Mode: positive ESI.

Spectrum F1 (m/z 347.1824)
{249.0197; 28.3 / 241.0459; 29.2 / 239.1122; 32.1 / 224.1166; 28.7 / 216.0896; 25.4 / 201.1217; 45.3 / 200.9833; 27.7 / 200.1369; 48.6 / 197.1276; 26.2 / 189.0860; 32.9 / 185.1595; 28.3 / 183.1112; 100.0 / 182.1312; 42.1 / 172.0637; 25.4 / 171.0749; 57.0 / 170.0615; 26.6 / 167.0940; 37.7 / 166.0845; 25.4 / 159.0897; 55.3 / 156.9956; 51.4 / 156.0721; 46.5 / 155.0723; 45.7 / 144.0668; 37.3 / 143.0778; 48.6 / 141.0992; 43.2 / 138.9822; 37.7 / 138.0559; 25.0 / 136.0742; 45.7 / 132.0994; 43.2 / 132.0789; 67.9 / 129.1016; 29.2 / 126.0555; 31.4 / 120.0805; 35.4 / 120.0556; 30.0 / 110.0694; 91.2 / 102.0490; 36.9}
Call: By mass alone: 171.0749 C7H11N2O3+, 120.0805 C8H10N+. Retention 48 s.

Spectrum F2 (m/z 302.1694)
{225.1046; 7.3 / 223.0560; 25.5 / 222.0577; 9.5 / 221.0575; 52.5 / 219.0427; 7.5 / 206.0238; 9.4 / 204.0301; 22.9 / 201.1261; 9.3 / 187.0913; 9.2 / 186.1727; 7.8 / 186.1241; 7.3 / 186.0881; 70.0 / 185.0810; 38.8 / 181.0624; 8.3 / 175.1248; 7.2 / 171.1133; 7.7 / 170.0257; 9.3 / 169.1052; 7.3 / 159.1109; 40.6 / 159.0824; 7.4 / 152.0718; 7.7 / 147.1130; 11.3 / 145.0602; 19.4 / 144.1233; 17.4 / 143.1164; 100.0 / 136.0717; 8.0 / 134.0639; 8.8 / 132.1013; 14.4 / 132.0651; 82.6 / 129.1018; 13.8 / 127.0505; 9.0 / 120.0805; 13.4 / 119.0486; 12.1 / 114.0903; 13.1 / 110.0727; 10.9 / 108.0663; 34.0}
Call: By mass alone: 132.0651 C5H10NO3+, 120.0805 C8H10N+. Retention 51 s.

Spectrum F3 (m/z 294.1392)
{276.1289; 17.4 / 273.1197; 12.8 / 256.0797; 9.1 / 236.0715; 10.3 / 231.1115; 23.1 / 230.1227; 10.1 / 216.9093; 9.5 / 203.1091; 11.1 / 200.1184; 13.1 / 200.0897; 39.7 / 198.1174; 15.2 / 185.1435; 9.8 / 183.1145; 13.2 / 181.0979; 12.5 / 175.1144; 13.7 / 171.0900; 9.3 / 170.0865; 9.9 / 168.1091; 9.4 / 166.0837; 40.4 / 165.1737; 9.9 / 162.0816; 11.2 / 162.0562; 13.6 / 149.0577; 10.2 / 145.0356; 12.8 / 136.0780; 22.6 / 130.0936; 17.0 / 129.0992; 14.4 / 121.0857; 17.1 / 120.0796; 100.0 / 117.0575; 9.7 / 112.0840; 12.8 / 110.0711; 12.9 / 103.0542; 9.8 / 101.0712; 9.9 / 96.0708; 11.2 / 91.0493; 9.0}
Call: Mass differences fit H2O to 276.1289, CH2O2 + H2O to 230.1227. By mass alone: 101.0712 C4H9N2O+. Retention 58 s.

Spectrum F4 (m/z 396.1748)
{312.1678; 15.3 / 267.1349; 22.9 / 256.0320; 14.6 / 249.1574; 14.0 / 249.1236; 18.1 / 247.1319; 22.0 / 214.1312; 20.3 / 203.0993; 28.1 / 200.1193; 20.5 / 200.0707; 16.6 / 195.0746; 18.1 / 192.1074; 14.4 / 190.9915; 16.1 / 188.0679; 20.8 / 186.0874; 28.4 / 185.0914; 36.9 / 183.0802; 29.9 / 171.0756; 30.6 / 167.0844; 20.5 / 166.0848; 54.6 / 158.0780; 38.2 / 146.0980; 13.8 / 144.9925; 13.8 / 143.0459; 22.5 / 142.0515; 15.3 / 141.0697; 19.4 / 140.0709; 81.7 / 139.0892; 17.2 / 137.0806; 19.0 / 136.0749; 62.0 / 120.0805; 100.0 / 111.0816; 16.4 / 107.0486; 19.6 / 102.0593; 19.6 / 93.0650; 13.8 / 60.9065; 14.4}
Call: By mass alone: 141.0697 C11H9+, 120.0805 C8H10N+. Retention 114 s.

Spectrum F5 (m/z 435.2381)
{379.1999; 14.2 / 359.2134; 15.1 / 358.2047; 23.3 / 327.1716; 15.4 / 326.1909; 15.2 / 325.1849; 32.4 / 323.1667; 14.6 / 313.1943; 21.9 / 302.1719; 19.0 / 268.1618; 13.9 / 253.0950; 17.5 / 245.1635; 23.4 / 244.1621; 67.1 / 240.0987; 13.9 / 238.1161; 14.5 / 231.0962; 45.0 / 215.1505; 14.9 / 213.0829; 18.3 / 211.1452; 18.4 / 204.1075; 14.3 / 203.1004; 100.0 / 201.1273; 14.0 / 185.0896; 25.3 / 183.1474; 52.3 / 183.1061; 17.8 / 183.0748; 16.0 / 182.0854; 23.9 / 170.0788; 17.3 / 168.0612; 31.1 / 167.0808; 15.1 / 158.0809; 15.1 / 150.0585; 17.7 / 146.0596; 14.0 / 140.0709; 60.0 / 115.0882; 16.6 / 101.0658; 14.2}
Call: By mass alone: 158.0809 C7H12NO3+, 140.0709 C7H10NO2+. Retention 123 s.

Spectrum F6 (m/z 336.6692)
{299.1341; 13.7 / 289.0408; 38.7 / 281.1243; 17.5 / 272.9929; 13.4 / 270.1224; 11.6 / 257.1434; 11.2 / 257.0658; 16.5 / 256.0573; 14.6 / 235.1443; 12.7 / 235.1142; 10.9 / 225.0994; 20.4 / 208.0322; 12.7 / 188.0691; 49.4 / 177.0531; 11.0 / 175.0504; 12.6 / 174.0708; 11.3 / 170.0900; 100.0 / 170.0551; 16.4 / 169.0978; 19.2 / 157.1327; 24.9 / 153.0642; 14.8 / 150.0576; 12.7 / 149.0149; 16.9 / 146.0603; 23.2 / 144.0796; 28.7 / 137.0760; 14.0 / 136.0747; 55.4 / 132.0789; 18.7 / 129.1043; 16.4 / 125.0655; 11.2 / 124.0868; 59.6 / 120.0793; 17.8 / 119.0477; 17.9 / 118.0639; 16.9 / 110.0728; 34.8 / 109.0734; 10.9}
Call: By mass alone: 118.0639 C8H8N+. Retention 134 s.

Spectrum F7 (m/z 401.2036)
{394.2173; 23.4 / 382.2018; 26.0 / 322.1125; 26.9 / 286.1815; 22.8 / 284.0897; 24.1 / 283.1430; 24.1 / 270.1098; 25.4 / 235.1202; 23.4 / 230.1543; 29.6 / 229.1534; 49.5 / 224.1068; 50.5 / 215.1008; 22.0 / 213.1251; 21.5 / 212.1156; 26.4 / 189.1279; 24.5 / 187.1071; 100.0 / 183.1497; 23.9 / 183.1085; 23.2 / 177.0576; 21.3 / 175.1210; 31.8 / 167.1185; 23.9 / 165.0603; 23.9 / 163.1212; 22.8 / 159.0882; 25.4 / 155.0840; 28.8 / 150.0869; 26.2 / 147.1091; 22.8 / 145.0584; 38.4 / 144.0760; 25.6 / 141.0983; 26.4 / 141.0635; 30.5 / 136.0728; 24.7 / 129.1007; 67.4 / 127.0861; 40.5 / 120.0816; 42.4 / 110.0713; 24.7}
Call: Best ion formula, uncertain: C17H29N4O7+. This scan alone may not settle the call. (p = 0.73). Retention 151 s.
Peak formulas, by exact mass: 110.0713 C5H8N3+ | 127.0861 C6H11N2O+ | 129.1007 C6H13N2O+ | 144.0760 C5H10N3O2+ | 150.0869 C4H12N3O3+ | 155.0840 C12H11+ | 163.1212 C10H15N2+ | 175.1210 C11H15N2+ | 183.1085 C4H15N4O4+ | 187.1071 C8H15N2O3+ | 212.1156 C13H14N3+ | 215.1008 C9H15N2O4+ | 224.1068 C15H14NO+ | 229.1534 C11H21N2O3+ | 235.1202 C16H15N2+ | 322.1125 C15H18N2O6+•

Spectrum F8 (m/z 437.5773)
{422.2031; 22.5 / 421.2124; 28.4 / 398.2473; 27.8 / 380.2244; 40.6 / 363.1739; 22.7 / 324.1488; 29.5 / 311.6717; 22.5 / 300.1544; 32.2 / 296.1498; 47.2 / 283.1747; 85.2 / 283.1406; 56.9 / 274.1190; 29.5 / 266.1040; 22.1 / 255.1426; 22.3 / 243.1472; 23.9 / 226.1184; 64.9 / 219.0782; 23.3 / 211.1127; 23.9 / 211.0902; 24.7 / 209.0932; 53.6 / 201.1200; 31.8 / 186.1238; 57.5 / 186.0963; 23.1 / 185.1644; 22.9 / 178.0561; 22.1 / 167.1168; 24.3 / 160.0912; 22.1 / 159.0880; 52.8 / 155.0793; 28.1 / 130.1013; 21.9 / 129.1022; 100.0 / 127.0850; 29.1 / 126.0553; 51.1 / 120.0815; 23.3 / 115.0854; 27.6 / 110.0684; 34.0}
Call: By mass alone: 129.1022 C6H13N2O+, 126.0553 C6H8NO2+, 115.0854 C5H11N2O+. Retention 153 s.

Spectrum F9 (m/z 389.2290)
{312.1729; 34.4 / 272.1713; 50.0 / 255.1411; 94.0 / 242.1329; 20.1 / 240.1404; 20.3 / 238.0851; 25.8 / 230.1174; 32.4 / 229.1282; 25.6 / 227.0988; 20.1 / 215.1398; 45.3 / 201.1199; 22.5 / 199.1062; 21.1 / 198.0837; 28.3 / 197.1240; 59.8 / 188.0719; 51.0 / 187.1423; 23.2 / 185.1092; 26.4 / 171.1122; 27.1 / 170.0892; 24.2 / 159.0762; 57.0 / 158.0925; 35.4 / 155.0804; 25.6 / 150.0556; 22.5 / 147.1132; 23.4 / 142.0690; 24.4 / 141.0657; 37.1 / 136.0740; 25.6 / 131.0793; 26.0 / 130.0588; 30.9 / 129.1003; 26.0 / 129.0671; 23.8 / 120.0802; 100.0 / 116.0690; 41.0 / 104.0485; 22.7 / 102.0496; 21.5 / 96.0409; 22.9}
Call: By mass alone: 120.0802 C8H10N+, 116.0690 C5H10NO2+, 104.0485 C7H6N+. Retention 157 s.

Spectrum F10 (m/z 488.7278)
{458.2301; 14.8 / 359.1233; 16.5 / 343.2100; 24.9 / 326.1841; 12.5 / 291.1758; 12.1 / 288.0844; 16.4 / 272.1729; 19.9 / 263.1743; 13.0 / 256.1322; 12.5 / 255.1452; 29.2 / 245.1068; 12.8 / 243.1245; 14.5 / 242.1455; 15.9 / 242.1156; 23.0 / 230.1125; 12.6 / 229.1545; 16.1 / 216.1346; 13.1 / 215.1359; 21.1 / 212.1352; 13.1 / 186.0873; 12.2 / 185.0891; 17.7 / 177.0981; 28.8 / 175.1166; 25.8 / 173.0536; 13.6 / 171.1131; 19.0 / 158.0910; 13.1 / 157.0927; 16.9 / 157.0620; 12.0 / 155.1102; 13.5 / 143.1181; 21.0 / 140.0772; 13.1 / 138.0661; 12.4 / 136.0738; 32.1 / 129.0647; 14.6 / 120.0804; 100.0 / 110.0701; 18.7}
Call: By mass alone: 173.0536 C6H9N2O4+, 158.0910 C6H12N3O2+, 143.1181 C7H15N2O+, 129.0647 C5H9N2O2+, 120.0804 C8H10N+, 110.0701 C5H8N3+. Retention 164 s.

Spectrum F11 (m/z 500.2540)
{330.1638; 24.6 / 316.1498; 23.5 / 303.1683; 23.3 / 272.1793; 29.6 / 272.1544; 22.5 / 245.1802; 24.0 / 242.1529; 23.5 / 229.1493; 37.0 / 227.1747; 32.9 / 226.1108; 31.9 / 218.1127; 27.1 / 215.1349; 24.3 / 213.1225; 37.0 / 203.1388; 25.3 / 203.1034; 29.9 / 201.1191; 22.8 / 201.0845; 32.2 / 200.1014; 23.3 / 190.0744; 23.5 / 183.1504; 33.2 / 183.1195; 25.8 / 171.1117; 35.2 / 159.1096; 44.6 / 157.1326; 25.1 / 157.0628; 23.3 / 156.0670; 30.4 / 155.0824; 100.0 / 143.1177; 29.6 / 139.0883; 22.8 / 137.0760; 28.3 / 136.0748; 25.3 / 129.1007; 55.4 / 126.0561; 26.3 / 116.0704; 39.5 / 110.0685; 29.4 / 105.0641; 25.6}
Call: By mass alone: 143.1177 C7H15N2O+, 116.0704 C5H10NO2+. Retention 168 s.

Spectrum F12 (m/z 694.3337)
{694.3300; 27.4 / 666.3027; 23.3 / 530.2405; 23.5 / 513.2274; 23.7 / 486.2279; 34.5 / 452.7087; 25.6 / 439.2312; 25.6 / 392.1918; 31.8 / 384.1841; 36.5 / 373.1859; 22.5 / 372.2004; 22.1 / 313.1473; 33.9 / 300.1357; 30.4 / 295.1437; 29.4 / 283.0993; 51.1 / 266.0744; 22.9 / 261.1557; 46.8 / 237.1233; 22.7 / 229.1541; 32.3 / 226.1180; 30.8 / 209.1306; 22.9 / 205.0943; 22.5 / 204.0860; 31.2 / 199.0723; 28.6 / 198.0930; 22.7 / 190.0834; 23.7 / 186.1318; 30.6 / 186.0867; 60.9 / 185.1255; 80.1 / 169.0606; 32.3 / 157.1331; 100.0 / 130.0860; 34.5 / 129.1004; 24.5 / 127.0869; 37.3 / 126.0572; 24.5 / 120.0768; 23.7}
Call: Mass differences fit C2H4 to 666.3027. By mass alone: 157.1331 C8H17N2O+, 130.0860 C6H12NO2+, 127.0869 C6H11N2O+. Retention 174 s.

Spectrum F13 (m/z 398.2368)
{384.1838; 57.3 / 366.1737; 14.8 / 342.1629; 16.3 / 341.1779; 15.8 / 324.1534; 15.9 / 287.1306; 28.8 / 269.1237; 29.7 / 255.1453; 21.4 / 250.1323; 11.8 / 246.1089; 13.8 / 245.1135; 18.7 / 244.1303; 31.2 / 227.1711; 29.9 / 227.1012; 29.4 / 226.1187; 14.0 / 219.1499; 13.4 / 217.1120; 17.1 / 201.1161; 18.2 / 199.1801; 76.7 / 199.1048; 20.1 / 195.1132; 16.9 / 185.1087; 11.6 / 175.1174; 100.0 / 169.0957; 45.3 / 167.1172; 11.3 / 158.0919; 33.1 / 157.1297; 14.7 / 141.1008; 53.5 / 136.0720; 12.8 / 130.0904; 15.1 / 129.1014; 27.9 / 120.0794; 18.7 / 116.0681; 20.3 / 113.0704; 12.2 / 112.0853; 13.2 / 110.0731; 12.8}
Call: By mass alone: 120.0794 C8H10N+, 113.0704 C5H9N2O+. Retention 175 s.

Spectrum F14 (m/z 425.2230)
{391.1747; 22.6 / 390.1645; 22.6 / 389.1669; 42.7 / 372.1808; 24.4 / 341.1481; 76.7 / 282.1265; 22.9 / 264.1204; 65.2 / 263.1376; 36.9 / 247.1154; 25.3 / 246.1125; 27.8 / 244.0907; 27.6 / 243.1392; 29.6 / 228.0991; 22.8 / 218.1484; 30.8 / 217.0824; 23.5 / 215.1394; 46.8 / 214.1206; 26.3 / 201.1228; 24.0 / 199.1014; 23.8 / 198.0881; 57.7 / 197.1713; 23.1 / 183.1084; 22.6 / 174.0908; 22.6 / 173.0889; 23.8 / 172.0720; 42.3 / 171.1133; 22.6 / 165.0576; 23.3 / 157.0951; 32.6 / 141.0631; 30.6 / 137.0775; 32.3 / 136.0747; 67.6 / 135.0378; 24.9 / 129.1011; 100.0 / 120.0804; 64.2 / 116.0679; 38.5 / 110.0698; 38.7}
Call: By mass alone: 120.0804 C8H10N+. Retention 181 s.

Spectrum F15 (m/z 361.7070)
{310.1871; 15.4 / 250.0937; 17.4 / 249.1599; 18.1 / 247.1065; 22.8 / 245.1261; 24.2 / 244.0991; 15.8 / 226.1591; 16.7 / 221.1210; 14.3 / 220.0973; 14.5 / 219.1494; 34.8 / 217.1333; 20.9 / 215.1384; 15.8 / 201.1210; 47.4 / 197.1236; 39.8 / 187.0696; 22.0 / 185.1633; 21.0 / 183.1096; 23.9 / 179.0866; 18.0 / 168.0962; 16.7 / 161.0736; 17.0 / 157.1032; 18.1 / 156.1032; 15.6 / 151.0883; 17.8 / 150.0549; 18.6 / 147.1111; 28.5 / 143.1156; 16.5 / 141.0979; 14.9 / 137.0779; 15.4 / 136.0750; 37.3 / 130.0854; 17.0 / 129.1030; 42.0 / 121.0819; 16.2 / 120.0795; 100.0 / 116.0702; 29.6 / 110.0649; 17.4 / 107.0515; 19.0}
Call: By mass alone: 147.1111 C6H15N2O2+, 120.0795 C8H10N+, 116.0702 C5H10NO2+. Retention 182 s.

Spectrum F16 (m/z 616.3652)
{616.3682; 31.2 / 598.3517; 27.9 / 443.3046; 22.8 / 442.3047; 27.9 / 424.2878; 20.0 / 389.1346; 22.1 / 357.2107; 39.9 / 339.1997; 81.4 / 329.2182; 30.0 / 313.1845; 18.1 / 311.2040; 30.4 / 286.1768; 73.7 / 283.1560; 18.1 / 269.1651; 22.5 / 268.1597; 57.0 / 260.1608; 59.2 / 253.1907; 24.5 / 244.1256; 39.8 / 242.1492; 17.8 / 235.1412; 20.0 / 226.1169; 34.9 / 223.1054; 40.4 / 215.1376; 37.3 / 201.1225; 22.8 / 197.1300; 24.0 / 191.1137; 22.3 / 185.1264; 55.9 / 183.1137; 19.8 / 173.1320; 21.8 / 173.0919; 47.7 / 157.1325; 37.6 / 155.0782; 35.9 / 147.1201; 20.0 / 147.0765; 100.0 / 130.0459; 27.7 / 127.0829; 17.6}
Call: Best ion formula, uncertain: C27H50N7O9+. (p = 0.56). Retention 184 s.
Peak formulas, by exact mass: 147.0765 C5H11N2O3+ | 155.0782 C5H9N5O+• | 157.1325 C8H17N2O+ | 173.0919 C7H13N2O3+ | 173.1320 C13H17+ | 191.1137 C6H15N4O3+ | 197.1300 C15H17+ | 201.1225 C9H17N2O3+ | 215.1376 C10H19N2O3+ | 226.1169 C10H16N3O3+ | 242.1492 C11H20N3O3+ | 244.1256 C8H16N6O3+• | 253.1907 C14H25N2O2+ | 268.1597 C8H22N5O5+ | 283.1560 C18H21NO2+• | 443.3046 C18H43N4O8+ | 598.3517 C27H48N7O8+ | 616.3682 C27H50N7O9+ (precursor)

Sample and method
Listed for the study as a whole: Homo sapiens, Rattus norvegicus
Mass spectrometer: maXis
Preparation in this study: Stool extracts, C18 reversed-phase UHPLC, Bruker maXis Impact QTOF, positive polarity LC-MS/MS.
Run details: material: stool; method: C18 RP-UHPLC, positive mode, Bruker maXis Impact
Project: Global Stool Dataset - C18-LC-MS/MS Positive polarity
